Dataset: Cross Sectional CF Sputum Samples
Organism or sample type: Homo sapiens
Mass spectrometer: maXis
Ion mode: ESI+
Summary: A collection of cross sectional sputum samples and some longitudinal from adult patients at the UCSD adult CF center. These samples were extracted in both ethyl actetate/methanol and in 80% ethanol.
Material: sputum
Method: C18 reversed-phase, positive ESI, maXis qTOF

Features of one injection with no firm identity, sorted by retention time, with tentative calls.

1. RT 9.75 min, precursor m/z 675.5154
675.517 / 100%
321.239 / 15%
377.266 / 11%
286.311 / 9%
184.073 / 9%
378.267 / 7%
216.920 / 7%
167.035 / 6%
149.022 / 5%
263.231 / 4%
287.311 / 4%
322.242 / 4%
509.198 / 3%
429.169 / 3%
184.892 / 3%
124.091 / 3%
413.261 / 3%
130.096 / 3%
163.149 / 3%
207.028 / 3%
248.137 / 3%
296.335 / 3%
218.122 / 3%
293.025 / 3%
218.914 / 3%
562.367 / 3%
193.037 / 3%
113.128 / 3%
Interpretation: Fragments with one fitting formula: 163.149 C12H19+, 130.096 C5H12N3O+.

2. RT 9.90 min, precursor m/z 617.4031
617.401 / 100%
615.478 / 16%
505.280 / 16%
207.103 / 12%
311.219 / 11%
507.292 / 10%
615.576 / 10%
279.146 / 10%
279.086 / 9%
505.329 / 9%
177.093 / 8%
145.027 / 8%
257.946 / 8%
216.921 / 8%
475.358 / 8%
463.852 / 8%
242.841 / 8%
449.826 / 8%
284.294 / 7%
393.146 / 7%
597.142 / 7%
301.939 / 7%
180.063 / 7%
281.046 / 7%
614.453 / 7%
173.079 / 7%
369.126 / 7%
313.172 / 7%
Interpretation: Tentative composition C36H57O8+.

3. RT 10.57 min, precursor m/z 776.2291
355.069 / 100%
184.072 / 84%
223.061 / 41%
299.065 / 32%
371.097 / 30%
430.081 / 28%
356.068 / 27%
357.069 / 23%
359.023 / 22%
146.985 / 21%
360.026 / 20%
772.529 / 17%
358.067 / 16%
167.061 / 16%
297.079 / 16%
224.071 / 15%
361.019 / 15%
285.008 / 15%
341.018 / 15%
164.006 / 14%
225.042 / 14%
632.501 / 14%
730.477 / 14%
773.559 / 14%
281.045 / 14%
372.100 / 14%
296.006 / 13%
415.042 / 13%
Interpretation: Unassigned.

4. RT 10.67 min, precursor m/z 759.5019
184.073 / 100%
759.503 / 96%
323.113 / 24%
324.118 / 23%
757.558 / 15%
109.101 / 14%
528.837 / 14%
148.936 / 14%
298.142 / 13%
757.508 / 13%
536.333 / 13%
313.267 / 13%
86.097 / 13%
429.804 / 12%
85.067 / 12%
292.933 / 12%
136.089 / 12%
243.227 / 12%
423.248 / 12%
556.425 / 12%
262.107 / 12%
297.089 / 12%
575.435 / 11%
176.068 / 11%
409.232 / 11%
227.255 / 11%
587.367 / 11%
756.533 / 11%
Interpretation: Mass differences fit C8H13NO5 to 556.425. Fragments with one fitting formula: 109.101 C8H13+, 86.097 C5H12N+.

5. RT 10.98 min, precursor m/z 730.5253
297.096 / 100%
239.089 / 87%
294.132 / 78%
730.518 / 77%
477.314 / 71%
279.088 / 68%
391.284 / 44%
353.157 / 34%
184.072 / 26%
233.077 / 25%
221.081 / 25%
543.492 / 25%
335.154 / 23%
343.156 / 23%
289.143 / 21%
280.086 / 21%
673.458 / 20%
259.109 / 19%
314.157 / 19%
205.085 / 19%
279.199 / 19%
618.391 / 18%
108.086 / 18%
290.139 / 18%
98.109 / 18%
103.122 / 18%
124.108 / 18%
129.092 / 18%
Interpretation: Fragments with one fitting formula: 129.092 C7H13O2+, 103.122 C5H15N2+.

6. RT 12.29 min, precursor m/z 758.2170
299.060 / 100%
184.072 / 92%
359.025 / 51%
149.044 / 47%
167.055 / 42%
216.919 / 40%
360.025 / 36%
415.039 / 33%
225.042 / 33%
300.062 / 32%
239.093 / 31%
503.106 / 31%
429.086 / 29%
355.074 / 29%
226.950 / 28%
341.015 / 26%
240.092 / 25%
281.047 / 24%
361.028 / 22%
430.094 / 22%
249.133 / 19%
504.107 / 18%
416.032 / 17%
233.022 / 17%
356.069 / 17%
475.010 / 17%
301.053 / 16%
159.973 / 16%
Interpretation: Likely siloxane background ion. Confidence 0.95.
